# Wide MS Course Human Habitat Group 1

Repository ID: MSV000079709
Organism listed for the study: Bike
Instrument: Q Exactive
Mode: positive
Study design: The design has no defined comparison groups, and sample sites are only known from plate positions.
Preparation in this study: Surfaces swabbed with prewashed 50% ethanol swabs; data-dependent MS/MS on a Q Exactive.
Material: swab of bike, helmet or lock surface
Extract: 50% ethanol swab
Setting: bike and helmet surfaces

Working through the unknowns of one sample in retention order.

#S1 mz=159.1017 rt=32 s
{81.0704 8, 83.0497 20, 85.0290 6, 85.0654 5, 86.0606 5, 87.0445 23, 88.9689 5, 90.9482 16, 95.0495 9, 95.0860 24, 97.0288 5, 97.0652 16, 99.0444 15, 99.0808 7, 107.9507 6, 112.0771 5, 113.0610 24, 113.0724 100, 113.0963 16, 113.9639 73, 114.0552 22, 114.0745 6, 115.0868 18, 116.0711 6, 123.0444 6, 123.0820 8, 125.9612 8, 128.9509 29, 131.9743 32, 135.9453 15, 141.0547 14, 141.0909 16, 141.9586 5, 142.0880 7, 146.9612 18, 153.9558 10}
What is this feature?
Best ion formula, uncertain: C8H15O3+. Some main peaks are unassigned, so the spectrum may be mixed.

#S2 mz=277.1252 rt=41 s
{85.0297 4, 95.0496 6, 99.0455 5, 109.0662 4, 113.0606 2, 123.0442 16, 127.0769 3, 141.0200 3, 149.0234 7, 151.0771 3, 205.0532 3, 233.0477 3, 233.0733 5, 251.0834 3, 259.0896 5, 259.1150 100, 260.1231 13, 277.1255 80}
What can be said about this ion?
Ion C10H22NaO7+, likely [M+Na]+ of C10H22O7; structure open. A better scan would help confirm this.
Peaks: m/z 95.0496 C6H7O+; m/z 123.0442 C7H7O2+; m/z 259.1150 C10H20NaO6+; m/z 277.1255 precursor

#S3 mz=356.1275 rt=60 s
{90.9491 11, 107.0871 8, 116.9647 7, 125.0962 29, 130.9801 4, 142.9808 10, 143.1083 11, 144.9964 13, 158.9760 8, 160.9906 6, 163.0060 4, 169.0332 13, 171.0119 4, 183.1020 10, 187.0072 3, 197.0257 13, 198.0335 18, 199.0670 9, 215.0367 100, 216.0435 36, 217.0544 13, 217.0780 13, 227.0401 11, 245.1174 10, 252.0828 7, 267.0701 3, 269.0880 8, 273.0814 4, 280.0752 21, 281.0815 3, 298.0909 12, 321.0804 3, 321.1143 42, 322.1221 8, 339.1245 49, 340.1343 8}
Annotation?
Probably not a sample metabolite as such: iron adduct ion, FeC16H28O5+.

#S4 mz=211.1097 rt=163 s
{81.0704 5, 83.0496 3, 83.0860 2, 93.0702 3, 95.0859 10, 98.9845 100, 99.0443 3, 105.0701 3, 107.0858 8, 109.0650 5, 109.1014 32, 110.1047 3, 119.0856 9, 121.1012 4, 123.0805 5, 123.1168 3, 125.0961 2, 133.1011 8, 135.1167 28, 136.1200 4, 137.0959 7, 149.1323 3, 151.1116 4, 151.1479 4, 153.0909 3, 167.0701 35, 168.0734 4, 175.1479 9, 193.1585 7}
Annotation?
Best ion formula, uncertain: C8H20O4P+. This spectrum alone may not be enough to confirm it.
Peaks: m/z 81.0704 C6H9+; m/z 95.0859 C7H11+; m/z 98.9845 H4O4P+; m/z 107.0858 C8H11+; m/z 109.0650 C7H9O+; m/z 109.1014 C8H13+

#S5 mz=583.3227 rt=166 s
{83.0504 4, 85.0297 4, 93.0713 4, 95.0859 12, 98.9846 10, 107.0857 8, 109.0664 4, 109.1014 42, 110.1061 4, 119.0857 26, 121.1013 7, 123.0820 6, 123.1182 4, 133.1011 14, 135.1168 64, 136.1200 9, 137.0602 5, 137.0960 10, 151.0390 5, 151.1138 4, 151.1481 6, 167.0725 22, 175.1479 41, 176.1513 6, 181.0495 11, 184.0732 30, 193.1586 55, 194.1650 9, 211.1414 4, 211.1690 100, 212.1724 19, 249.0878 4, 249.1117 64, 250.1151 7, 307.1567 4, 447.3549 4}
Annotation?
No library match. Formula: undetermined. By mass alone: 151.1481 C11H19+, 137.0960 C9H13O+, 137.0602 C8H9O2+, 135.1168 C10H15+, 133.1011 C10H13+, 119.0857 C9H11+, 109.1014 C8H13+, 107.0857 C8H11+, 95.0859 C7H11+.

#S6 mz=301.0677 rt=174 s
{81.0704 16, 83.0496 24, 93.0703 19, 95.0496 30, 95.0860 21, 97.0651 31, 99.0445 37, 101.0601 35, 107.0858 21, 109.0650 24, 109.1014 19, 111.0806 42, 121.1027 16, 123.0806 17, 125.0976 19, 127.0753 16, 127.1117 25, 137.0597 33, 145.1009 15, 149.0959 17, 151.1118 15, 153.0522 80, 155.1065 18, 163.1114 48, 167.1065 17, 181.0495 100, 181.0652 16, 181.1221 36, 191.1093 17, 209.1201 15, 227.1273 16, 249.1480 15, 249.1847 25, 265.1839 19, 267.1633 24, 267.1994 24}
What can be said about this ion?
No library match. Formula: undetermined. By mass alone: 145.1009 C11H13+, 127.0753 C7H11O2+, 111.0806 C7H11O+, 109.0650 C7H9O+, 107.0858 C8H11+, 101.0601 C5H9O2+, 99.0445 C5H7O2+, 97.0651 C6H9O+, 95.0860 C7H11+, 95.0496 C6H7O+, 93.0703 C7H9+, 83.0496 C5H7O+, 81.0704 C6H9+.

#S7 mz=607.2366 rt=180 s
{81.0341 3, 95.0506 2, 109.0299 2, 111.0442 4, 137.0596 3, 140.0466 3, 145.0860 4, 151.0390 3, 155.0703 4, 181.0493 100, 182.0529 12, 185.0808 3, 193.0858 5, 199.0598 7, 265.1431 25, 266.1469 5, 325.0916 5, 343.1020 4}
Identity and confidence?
Ion C30H39O13+, likely [M+H]+ of C30H38O13; structure open.
Peaks: m/z 155.0703 C8H11O3+; m/z 181.0493 C9H9O4+; m/z 193.0858 C11H13O3+; m/z 199.0598 C9H11O5+; m/z 265.1431 C15H21O4+; m/z 325.0916 C15H17O8+

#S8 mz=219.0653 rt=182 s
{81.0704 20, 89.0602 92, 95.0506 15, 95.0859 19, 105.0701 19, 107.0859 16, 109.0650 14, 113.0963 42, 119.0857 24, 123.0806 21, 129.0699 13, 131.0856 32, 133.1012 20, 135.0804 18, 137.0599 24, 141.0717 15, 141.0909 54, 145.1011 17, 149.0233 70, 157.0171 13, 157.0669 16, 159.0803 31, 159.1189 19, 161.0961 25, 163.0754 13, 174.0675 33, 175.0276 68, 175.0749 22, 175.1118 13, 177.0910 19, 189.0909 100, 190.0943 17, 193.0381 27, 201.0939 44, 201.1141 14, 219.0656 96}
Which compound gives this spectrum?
Ion formula C12H11O4+; adduct and structure open. A better scan would help confirm this.

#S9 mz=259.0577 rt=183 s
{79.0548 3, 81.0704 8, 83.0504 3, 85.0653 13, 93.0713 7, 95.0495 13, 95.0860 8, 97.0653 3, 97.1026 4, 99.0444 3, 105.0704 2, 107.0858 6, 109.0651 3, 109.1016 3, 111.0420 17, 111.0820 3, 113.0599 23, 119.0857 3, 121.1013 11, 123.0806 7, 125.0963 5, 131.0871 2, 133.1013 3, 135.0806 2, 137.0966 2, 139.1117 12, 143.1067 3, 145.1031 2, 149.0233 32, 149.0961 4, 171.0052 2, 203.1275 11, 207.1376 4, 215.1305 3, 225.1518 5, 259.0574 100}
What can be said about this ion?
Ion C12H12NaO5+, likely [M+Na]+ of C12H12O5; structure open.
Peaks: m/z 79.0548 C6H7+; m/z 81.0704 C6H9+; m/z 85.0653 C5H9O+; m/z 95.0495 C6H7O+; m/z 97.0653 C6H9O+; m/z 99.0444 C5H7O2+; m/z 105.0704 C8H9+; m/z 107.0858 C8H11+; m/z 109.0651 C7H9O+; m/z 111.0420 C4H8NaO2+; m/z 113.0599 C6H9O2+; m/z 119.0857 C9H11+; m/z 149.0233 C8H5O3+; m/z 259.0574 precursor

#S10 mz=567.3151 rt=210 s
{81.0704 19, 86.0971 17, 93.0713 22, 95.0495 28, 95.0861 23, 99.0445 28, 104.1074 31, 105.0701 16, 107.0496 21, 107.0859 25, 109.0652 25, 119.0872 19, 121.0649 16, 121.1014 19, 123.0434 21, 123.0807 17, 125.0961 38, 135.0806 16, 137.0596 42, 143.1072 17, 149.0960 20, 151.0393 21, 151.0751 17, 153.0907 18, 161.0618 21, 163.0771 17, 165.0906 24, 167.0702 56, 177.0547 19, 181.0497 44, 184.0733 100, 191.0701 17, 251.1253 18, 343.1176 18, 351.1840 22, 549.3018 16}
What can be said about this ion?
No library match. Formula: undetermined. By mass alone: 143.1072 C8H15O2+, 121.0649 C8H9O+, 109.0652 C7H9O+, 107.0859 C8H11+, 107.0496 C7H7O+, 105.0701 C8H9+, 104.1074 C5H14NO+, 99.0445 C5H7O2+, 95.0861 C7H11+, 95.0495 C6H7O+, 86.0971 C5H12N+, 81.0704 C6H9+. Possible markers: 104.1074 (choline).

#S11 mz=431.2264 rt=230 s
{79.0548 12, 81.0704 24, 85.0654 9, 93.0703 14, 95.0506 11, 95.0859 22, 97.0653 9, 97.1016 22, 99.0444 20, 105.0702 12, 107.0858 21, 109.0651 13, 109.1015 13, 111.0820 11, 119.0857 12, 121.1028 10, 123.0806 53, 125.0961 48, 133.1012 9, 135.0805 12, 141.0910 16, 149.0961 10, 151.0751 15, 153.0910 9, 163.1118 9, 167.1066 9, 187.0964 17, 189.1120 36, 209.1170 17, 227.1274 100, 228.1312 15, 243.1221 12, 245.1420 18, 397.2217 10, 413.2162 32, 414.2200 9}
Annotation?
Best ion formula, uncertain: C21H35O9+.
Peaks: m/z 79.0548 C6H7+; m/z 81.0704 C6H9+; m/z 85.0654 C5H9O+; m/z 93.0703 C7H9+; m/z 95.0859 C7H11+; m/z 97.0653 C6H9O+; m/z 97.1016 C7H13+; m/z 99.0444 C5H7O2+; m/z 105.0702 C8H9+; m/z 107.0858 C8H11+; m/z 109.0651 C7H9O+; m/z 109.1015 C8H13+; m/z 119.0857 C9H11+; m/z 133.1012 C10H13+; m/z 141.0910 C8H13O2+; m/z 151.0751 C9H11O2+; m/z 153.0910 C9H13O2+; m/z 163.1118 C11H15O+; m/z 167.1066 C10H15O2+; m/z 187.0964 C9H15O4+; m/z 189.1120 C9H17O4+; m/z 209.1170 C12H17O3+; m/z 227.1274 C12H19O4+; m/z 243.1221 C12H19O5+; m/z 413.2162 C21H33O8+

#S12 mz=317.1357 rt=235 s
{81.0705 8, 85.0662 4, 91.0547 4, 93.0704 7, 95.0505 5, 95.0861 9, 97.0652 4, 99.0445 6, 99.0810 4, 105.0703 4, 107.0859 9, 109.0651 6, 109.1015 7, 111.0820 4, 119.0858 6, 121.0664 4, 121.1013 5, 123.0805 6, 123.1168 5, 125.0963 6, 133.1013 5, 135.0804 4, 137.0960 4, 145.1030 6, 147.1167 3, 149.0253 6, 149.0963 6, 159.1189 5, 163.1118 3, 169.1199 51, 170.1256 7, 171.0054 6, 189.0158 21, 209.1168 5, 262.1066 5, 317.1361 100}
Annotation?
[M+Na]+ of C16H22O5; probably Mono(2-ethyl-5-hydroxyhexyl)phthalate, CCC(CCC(C)O)COC(=O)c1ccccc1C(=O)O or a near isomer. Class: Benzene and substituted derivatives.
Ranked candidates for C16H22O5 [M+Na]+: Mono(2-ethyl-5-hydroxyhexyl)phthalate, CCC(CCC(C)O)COC(=O)c1ccccc1C(=O)O, p=32%; not listed, p=68%
Peaks: m/z 81.0705 C6H9+; m/z 91.0547 C7H7+; m/z 93.0704 C7H9+; m/z 95.0861 C7H11+; m/z 97.0652 C6H9O+; m/z 99.0445 C5H7O2+; m/z 99.0810 C6H11O+; m/z 105.0703 C8H9+; m/z 107.0859 C8H11+; m/z 109.0651 C7H9O+; m/z 109.1015 C8H13+; m/z 119.0858 C9H11+; m/z 123.1168 C9H15+; m/z 133.1013 C10H13+; m/z 137.0960 C9H13O+; m/z 147.1167 C11H15+; m/z 163.1118 C11H15O+; m/z 169.1199 C8H18NaO2+; m/z 189.0158 C8H6NaO4+; m/z 209.1168 C12H17O3+; m/z 317.1361 precursor

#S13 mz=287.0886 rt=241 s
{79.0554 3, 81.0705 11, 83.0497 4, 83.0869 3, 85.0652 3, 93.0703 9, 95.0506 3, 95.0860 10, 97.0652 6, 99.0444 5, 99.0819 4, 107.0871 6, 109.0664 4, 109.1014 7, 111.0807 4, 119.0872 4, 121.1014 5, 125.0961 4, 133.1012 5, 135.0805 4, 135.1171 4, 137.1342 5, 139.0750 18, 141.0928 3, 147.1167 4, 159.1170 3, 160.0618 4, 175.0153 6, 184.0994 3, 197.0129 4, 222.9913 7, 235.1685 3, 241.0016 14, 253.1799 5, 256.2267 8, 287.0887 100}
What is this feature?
Best ion formula, uncertain: C14H16NaO5+.
Peaks: m/z 81.0705 C6H9+; m/z 83.0497 C5H7O+; m/z 85.0652 C5H9O+; m/z 93.0703 C7H9+; m/z 95.0860 C7H11+; m/z 97.0652 C6H9O+; m/z 99.0444 C5H7O2+; m/z 109.1014 C8H13+; m/z 111.0807 C7H11O+; m/z 133.1012 C10H13+; m/z 135.1171 C10H15+; m/z 139.0750 C8H11O2+; m/z 147.1167 C11H15+; m/z 159.1170 C12H15+; m/z 287.0887 precursor

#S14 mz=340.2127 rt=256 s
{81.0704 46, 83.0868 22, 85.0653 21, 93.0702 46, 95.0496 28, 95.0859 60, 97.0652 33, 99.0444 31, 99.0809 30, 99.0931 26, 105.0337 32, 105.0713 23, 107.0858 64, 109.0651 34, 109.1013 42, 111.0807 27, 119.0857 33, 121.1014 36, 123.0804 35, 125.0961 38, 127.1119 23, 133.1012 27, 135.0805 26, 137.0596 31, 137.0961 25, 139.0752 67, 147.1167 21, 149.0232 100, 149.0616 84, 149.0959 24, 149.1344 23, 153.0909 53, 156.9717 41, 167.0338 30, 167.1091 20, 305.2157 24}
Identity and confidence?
Best ion formula, uncertain: C18H30NO5+.
Peaks: m/z 81.0704 C6H9+; m/z 85.0653 C5H9O+; m/z 93.0702 C7H9+; m/z 95.0496 C6H7O+; m/z 95.0859 C7H11+; m/z 97.0652 C6H9O+; m/z 99.0444 C5H7O2+; m/z 99.0809 C6H11O+; m/z 105.0337 C7H5O+; m/z 107.0858 C8H11+; m/z 109.0651 C7H9O+; m/z 109.1013 C8H13+; m/z 111.0807 C7H11O+; m/z 119.0857 C9H11+; m/z 127.1119 C8H15O+; m/z 133.1012 C10H13+; m/z 137.0596 C8H9O2+; m/z 137.0961 C9H13O+; m/z 139.0752 C8H11O2+; m/z 147.1167 C11H15+; m/z 149.0232 C8H5O3+; m/z 153.0909 C9H13O2+; m/z 167.0338 C8H7O4+

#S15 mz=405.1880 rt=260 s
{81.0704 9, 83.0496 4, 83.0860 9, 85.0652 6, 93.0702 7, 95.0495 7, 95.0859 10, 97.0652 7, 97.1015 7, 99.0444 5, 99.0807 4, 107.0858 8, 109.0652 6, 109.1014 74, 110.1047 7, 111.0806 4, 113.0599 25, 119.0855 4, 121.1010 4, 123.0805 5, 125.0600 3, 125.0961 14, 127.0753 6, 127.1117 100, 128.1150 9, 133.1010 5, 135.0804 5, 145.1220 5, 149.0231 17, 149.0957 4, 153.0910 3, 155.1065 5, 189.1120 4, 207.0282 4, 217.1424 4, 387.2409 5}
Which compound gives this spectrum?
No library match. Ranked ion formulas (unconfirmed): C20H30NaO7+ (92% of fragment height). By mass alone: 127.1117 C8H15O+, 127.0753 C7H11O2+, 113.0599 C6H9O2+, 109.1014 C8H13+, 109.0652 C7H9O+, 107.0858 C8H11+, 99.0444 C5H7O2+, 97.1015 C7H13+, 97.0652 C6H9O+, 95.0859 C7H11+, 95.0495 C6H7O+, 93.0702 C7H9+, 85.0652 C5H9O+, 83.0860 C6H11+, 81.0704 C6H9+.

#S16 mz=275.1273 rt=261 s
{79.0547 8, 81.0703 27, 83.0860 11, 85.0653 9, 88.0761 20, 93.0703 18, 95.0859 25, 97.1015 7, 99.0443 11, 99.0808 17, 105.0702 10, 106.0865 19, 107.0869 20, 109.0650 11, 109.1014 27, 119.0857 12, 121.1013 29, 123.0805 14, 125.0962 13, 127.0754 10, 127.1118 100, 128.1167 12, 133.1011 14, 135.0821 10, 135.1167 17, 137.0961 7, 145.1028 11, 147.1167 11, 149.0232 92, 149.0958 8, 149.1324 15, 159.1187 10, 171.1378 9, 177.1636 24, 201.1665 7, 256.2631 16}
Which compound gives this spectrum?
Best ion formula, uncertain: C16H19O4+.
Peaks: m/z 79.0547 C6H7+; m/z 81.0703 C6H9+; m/z 83.0860 C6H11+; m/z 85.0653 C5H9O+; m/z 93.0703 C7H9+; m/z 95.0859 C7H11+; m/z 97.1015 C7H13+; m/z 99.0443 C5H7O2+; m/z 99.0808 C6H11O+; m/z 105.0702 C8H9+; m/z 109.0650 C7H9O+; m/z 109.1014 C8H13+; m/z 119.0857 C9H11+; m/z 127.0754 C7H11O2+; m/z 127.1118 C8H15O+; m/z 133.1011 C10H13+; m/z 135.1167 C10H15+; m/z 137.0961 C9H13O+; m/z 147.1167 C11H15+; m/z 149.0232 C8H5O3+
